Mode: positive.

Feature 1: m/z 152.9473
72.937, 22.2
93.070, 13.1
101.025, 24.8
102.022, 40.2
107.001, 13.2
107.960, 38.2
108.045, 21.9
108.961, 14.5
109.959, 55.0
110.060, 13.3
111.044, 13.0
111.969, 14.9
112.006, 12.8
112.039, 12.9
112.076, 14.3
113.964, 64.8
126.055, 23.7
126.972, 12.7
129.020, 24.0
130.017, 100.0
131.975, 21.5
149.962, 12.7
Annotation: No annotation. Retention time: 0.1 min.

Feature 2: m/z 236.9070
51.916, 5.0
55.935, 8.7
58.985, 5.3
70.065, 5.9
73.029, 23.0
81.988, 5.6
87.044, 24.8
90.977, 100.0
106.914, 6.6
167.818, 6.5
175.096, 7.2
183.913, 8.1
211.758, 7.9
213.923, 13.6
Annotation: Reads as inorganic or metal-containing ion. Confidence 0.80. Retention time: 0.1 min.

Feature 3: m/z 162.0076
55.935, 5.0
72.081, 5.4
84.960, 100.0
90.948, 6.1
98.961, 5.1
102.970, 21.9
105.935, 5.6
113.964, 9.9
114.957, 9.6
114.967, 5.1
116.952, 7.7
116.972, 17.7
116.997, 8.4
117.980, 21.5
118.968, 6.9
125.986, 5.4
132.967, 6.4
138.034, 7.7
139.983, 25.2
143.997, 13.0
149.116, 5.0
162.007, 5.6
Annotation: Reads as inorganic or metal-containing ion. Confidence 0.80. Retention time: 0.1 min.

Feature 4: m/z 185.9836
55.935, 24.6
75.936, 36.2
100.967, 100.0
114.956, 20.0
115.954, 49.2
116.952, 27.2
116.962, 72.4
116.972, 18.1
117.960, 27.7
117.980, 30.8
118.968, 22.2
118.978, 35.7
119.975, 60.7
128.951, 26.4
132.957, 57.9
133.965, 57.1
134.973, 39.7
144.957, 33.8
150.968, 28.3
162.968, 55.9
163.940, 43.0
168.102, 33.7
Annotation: Reads as inorganic or metal-containing ion. Confidence 0.80. Retention time: 0.2 min.

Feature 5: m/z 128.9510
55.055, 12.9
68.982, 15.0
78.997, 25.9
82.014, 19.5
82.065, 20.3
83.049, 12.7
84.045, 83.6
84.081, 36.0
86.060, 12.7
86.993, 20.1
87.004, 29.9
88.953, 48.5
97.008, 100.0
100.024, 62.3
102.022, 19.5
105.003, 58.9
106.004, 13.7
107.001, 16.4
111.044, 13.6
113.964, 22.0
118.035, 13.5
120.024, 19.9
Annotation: Not annotated. Retention time: 0.3 min.

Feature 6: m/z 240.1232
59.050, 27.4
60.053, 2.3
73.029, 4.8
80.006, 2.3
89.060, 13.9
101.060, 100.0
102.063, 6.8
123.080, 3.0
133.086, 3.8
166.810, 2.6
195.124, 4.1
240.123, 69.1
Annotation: Best ion formula, uncertain: C12H18NO4+. Confidence 0.61. Retention time: 0.4 min.
Annotated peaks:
- 240.123: C12H18NO4+ (precursor)
- 101.060: C5H9O2+
- 89.060: C4H9O2+
- 73.029: C3H5O2+
- 59.050: C3H7O+

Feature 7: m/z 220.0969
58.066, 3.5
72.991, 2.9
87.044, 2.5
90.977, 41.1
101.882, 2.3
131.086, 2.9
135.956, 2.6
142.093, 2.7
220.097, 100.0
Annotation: Best ion formula, uncertain: C12H14NO3+. Retention time: 0.4 min.

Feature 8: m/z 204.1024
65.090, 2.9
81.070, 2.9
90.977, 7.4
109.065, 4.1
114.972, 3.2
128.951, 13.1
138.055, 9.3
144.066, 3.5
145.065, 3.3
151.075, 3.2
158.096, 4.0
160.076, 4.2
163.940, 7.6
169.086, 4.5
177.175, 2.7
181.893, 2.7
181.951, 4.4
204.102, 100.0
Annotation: Best ion formula, uncertain: C12H14NO2+. A better scan would help confirm this. Retention time: 0.5 min.

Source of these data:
Organism: Mus musculus
Acquired on: Q Exactive
Preparation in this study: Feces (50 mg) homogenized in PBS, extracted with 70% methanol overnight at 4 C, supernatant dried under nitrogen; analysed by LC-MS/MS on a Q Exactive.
Material: feces
Project: Mono-Colonized GF Reporter Mice
Repository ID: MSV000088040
